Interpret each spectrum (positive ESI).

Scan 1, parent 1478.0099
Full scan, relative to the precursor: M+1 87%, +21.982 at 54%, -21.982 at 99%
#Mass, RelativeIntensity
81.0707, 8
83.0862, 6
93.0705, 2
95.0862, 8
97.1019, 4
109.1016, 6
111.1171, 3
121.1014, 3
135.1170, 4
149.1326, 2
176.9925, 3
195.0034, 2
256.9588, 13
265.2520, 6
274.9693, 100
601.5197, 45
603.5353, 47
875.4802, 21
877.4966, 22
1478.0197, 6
Tentatively the lipid CL 72:5 (C81H148O17P2, [M+Na]+). Some main peaks are unassigned, so the spectrum may be mixed. It comes off at 15.8 min. Collision energy 25.

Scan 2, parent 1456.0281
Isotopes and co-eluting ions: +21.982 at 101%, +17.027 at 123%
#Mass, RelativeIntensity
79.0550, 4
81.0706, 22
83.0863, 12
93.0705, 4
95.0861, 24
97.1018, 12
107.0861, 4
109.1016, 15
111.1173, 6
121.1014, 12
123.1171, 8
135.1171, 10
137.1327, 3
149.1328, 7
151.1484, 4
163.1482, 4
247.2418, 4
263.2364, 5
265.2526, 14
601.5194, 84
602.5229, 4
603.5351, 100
Ion formula C81H149O17P2+; adduct and structure open. Some main peaks are unassigned, so the spectrum may be mixed. It comes off at 15.8 min. Collision energy 25.

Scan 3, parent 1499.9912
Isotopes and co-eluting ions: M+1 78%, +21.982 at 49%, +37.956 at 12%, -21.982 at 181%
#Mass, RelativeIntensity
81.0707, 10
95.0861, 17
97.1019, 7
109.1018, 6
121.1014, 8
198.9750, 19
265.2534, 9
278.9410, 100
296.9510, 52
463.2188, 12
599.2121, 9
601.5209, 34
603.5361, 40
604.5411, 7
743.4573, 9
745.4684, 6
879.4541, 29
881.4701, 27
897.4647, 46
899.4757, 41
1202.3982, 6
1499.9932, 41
Fragments with one fitting formula: 121.1014 C9H13+, 109.1018 C8H13+, 97.1019 C7H13+, 95.0861 C7H11+, 81.0707 C6H9+. Formula: undetermined. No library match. It comes off at 15.8 min. Collision energy 25.

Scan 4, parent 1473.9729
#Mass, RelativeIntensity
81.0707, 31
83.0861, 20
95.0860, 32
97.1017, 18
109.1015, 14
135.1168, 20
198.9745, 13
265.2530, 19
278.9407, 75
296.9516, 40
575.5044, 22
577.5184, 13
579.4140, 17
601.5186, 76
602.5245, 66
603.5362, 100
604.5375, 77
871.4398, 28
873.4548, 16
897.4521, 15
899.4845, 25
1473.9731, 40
Fragments with one fitting formula: 109.1015 C8H13+, 97.1017 C7H13+, 95.0860 C7H11+, 83.0861 C6H11+, 81.0707 C6H9+. Formula: undetermined. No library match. The spectrum may be mixed. It comes off at 15.8 min. Collision energy 25.

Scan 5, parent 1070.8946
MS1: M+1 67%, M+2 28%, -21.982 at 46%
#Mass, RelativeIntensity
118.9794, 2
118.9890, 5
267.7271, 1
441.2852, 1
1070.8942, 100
Ion formula probably C64H121NNaO9+. Another ion of the same compound would help confirm this. It comes off at 15.9 min. Collision energy 25.

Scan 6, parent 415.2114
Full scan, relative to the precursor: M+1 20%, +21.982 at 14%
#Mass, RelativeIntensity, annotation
97.4801, 9, 
97.4869, 3, 
119.0859, 100, C9H11+
Ion formula C24H31O6+; adduct and structure open. This scan alone may not settle the call. Estimated probability 0.91. It comes off at 15.9 min. Collision energy 25.
Possible structures (probability): Dimethyldibenzylidene sorbitol, Cc1ccc(C2OC3COC(c4ccc(C)c(C)c4)OC3C(C(O)CO)O2)cc1C as [M+H]+ 0.20; CCc1ccc(C2OC3COC(c4ccc(CC)cc4)OC3C(C(O)CO)O2)cc1 as [M+H]+ 0.05; Schizandrin, COc1cc2c(c(OC)c1OC)-c1c(cc(OC)c(OC)c1OC)CC(C)(O)C(C)C2 as [M+H-H2O]+ 0.04; other 0.71

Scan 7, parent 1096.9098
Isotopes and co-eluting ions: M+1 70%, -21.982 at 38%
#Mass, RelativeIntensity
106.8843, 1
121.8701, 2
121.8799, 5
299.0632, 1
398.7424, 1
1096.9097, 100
Likely siloxane background ion. This scan alone may not settle the call. Estimated probability 0.93. It comes off at 15.9 min. Collision energy 25.

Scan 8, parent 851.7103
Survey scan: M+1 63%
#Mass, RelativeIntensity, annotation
81.0708, 2, C6H9+
83.0863, 1, C6H11+
85.1018, 1, C6H13+
95.0863, 2, C7H11+
97.1023, 1, C7H13+
109.1017, 1, C8H13+
121.1018, 1, C9H13+
135.1174, 1, C10H15+
137.1332, 1, C10H17+
212.9308, 1, 
265.2536, 1, C18H33O+
547.4736, 3, 
549.4886, 2, 
569.4528, 5, 
571.4685, 4, 
573.4881, 1, C35H66NaO4+
575.5032, 3, C35H68NaO4+
595.4738, 2, C37H64NaO4+
597.4879, 4, C37H66NaO4+
601.5215, 2, 
623.5010, 3, 
851.7106, 100, C53H96NaO6+ (precursor)
Ion formula probably C53H96NaO6+. Class: Glycerolipids. Estimated probability 0.74. It comes off at 16.0 min. Collision energy 25.

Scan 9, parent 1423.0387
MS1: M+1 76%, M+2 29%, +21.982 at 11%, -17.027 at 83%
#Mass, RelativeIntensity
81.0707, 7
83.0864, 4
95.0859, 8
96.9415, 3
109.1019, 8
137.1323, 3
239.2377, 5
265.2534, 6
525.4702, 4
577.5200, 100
Ion formula C77H150NO17P2+; adduct and structure open. Some main peaks are unassigned, so the spectrum may be mixed. It comes off at 16.1 min. Collision energy 25.

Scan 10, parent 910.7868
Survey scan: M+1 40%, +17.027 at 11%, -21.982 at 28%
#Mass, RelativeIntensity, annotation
81.0707, 66, C6H9+
83.0864, 56, C6H11+
85.1022, 25, C6H13+
93.0707, 25, C7H9+
95.0862, 85, C7H11+
107.0861, 30, C8H11+
109.1015, 31, C8H13+
119.0863, 39, C9H11+
121.1017, 45, C9H13+
133.1019, 22, C10H13+
135.1171, 30, C10H15+
159.1172, 25, C12H15+
201.1636, 35, 
203.1797, 38, C15H23+
325.2740, 22, 
339.2900, 33, C21H39O3+
563.5027, 100, 
589.5164, 74, 
611.5027, 46, 
623.5005, 26, 
625.5162, 68, 
637.5192, 36, 
Ion formula C58H104NO6+; adduct and structure open. Class: Glycerolipids. Estimated probability 1.00. It comes off at 16.1 min. Collision energy 25.

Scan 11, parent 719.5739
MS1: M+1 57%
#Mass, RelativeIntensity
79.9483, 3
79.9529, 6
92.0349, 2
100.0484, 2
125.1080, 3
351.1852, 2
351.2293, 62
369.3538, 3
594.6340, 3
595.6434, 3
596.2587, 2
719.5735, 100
Ion formula C49H76NaO2+; adduct and structure open. Another ion of the same compound would help confirm this. It comes off at 16.1 min. Collision energy 25.

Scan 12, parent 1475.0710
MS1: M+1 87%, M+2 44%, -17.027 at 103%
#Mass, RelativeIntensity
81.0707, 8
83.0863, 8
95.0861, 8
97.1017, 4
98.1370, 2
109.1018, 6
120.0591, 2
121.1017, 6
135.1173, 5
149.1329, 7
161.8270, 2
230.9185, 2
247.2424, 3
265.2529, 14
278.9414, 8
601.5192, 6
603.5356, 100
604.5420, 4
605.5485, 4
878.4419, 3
Ion formula C81H154NO17P2+; adduct and structure open. Some main peaks are unassigned, so the spectrum may be mixed. It comes off at 16.1 min. Collision energy 25.

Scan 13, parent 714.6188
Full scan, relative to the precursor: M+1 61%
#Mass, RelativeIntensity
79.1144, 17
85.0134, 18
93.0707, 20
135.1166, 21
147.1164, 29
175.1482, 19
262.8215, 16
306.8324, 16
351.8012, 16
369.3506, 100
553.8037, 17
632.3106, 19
Ion formula C49H80NO2+; adduct and structure open. It comes off at 16.1 min. Collision energy 25.

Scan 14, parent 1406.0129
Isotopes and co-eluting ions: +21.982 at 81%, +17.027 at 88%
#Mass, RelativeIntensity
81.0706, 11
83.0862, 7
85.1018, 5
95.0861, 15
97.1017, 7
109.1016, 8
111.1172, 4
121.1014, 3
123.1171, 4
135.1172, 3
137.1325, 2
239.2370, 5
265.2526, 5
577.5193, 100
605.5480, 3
Ion formula C77H147O17P2+; adduct and structure open. Some main peaks are unassigned, so the spectrum may be mixed. It comes off at 16.1 min. Collision energy 25.

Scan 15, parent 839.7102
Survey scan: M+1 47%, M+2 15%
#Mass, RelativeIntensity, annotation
81.0706, 2, C6H9+
83.0859, 1, C6H11+
95.0862, 2, C7H11+
97.1017, 2, C7H13+
109.1020, 2, C8H13+
121.1018, 1, C9H13+
123.1171, 1, C9H15+
135.1169, 1, C10H15+
200.8601, 1, 
535.4719, 4, C32H64NaO4+
549.4905, 4, C35H65O4+
557.4535, 5, 
561.4918, 1, C36H65O4+
563.5049, 2, 
571.4695, 4, 
583.4707, 3, C36H64NaO4+
585.4852, 2, 
589.5220, 3, C38H69O4+
597.4880, 1, C37H66NaO4+
611.5031, 2, C38H68NaO4+
638.7602, 1, 
839.7102, 100, C52H96NaO6+ (precursor)
Ion formula C52H96NaO6+; adduct and structure open. Class: Glycerolipids. Estimated probability 0.97. It comes off at 16.1 min. Collision energy 25.

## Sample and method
Organism: Homo sapiens
Instrument: Thermo Q Exactive Orbitrap
This injection: genotype: STBD1 knockdown (shSTBD1); strain: RCC4; material: renal cancer cells; medium: DMEM with 10% fetal bovine serum; extract: methanol-chloroform lipid extraction; method: positive ion mode
Study: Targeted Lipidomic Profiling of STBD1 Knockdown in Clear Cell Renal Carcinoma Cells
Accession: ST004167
